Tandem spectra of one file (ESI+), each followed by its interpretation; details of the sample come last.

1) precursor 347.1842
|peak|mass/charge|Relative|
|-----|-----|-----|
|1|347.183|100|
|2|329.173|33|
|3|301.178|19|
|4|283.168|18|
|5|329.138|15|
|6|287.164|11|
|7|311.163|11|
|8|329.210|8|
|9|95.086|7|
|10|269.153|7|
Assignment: Neutral losses: H2O to 329.173, CH2O2 to 301.178, C2H4O2 to 287.164, CH2O2 + H2O to 283.168. Low-mass fragments fit 95.086 C7H11+. It comes off at 16.0 min.

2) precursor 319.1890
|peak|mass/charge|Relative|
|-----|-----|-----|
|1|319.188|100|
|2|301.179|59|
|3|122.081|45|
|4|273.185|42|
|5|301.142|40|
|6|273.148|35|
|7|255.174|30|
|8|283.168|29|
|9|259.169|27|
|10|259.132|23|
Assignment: Neutral losses: H2O to 301.179, CH2O2 to 273.185, C2H6O to 273.148, CH2O2 + H2O to 255.174. It comes off at 16.1 min.

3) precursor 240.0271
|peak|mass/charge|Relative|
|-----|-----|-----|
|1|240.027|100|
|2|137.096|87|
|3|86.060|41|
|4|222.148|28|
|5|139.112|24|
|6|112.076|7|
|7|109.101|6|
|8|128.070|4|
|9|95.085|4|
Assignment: Low-mass fragments fit 128.070 C6H10NO2+, 86.060 C4H8NO+. It comes off at 16.1 min.

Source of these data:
MS platform: Q Exactive HF
Preparation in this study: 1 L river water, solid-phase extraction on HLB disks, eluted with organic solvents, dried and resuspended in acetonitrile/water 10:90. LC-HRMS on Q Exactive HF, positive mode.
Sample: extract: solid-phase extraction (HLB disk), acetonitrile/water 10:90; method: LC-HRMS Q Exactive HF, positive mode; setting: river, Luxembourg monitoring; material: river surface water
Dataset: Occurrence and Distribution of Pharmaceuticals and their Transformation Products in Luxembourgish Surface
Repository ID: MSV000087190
